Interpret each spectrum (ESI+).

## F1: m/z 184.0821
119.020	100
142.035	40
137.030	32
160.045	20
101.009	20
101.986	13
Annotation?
Reads as magnesium adduct ion (MgC7H14NO3+). (p = 0.67). Retention 0.2 min. Energy setting: 30.

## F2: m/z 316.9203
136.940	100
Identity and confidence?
Reads as salt cluster ion (C4H9O8PNaK2+). (p = 0.95). Retention 0.4 min. Energy setting: 30.

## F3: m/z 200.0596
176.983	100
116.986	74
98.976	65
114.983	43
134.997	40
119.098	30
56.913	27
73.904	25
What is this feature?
Reads as calcium adduct ion (CaC7H14NO3+). (p = 0.78) The spectrum may be mixed. Retention 0.1 min. Energy setting: 30.

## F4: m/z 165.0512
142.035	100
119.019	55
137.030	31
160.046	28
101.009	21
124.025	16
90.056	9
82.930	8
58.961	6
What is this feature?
Reads as magnesium adduct ion (MgC6H9N2O2+). (p = 0.94). Retention 0.2 min. Energy setting: 30.

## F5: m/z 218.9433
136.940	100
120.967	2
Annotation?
Reads as salt cluster ion (C2H6O6PNaK+). (p = 0.97). Retention 0.4 min. Energy setting: 30.

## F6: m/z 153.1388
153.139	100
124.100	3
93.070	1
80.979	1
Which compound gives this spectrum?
Best ion formula, uncertain: C9H17N2+. (p = 0.89). Retention 0.2 min. Energy setting: 30.
Annotated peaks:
93.070 = C7H9+
153.139 = C9H17N2+ (precursor)

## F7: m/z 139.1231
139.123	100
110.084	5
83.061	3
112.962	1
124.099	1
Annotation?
The ion is C8H15N2+. (p = 1.00). Retention 0.2 min. Energy setting: 30.
Ranked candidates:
C4mim, CCCCn1cc[n+](C)c1 as [M]+, p=30%
4-ethyl-2,2,5-trimethylimidazole, CCC1=NC(C)(C)N=C1C as [M+H]+, p=5%
other, p=65%
Annotated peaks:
83.061 = C4H7N2+
139.123 = C8H15N2+ (precursor)

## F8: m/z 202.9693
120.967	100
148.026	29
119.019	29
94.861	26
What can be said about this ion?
Reads as salt cluster ion (C4H6O4Na2K+). This scan alone may not settle the call. (p = 0.94). Retention 0.4 min. Energy setting: 30.

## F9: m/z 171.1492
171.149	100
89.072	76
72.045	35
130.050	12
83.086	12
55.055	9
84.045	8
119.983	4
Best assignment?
Tentatively 3-Cyclohexyl-1,1-dimethylurea, CN(C)C(=O)NC1CCCCC1 or a related isomer (C9H18N2O, [M+H]+). (p = 0.57). Retention 0.3 min. Energy setting: 30.
Ranked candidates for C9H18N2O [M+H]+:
3-Cyclohexyl-1,1-dimethylurea, CN(C)C(=O)NC1CCCCC1, p=44%
other, p=56%
Annotated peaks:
55.055 = C4H7+
72.045 = C3H6NO+
83.086 = C6H11+
84.045 = C4H6NO+
89.072 = C3H9N2O+
171.149 = C9H19N2O+ (precursor)

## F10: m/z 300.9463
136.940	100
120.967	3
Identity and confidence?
Reads as salt cluster ion (C4H9O8PNa2K+). (p = 0.94). Retention 0.4 min. Energy setting: 30.

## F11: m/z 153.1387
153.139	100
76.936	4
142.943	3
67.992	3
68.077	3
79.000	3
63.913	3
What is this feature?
The ion is C9H17N2+. This scan alone may not settle the call. Retention 0.4 min. Energy setting: 30.

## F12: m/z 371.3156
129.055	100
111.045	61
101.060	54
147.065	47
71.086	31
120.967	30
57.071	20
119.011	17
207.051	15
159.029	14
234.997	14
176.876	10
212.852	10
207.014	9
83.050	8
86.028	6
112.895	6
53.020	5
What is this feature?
Likely Di(2-ethylhexyl) adipate, CCCCC(CC)COC(=O)CCCCC(=O)OCC(CC)CCCC (C22H42O4, [M+H]+). Likely class: Fatty Acyls. (p = 0.85). Retention 0.3 min. Energy setting: 30.
Ranked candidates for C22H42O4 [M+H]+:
Di(2-ethylhexyl) adipate, CCCCC(CC)COC(=O)CCCCC(=O)OCC(CC)CCCC, p=85%
other, p=15%
Annotated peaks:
57.071 = C4H9+ (piece *CCCC)
71.086 = C5H11+
83.050 = C5H7O+
101.060 = C5H9O2+
111.045 = C6H7O2+
129.055 = C6H9O3+
147.065 = C6H11O4+

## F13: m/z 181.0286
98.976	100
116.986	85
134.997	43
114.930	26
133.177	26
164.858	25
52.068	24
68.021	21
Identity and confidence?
Reads as calcium adduct ion (CaC6H9N2O2+). (p = 0.78). Retention 0.2 min. Energy setting: 30.

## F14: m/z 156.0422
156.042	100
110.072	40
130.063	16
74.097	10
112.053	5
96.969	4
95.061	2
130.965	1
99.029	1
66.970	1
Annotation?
Precursor loses CO2 to 112.053. Retention 0.4 min. Energy setting: 30.

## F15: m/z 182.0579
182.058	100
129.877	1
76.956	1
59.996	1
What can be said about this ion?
Best ion formula, uncertain: C7H13KNO2+. This ion alone may not settle the call. Retention 0.4 min. Energy setting: 30.

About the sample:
Source: Homo sapiens
Mass spectrometer: Thermo Q Exactive Orbitrap
Sample: material: whole blood; extract: methanol; clinical group: healthy control; method: reversed-phase C18, positive mode; disease state: Healthy control; sample source: Whole blood
Study: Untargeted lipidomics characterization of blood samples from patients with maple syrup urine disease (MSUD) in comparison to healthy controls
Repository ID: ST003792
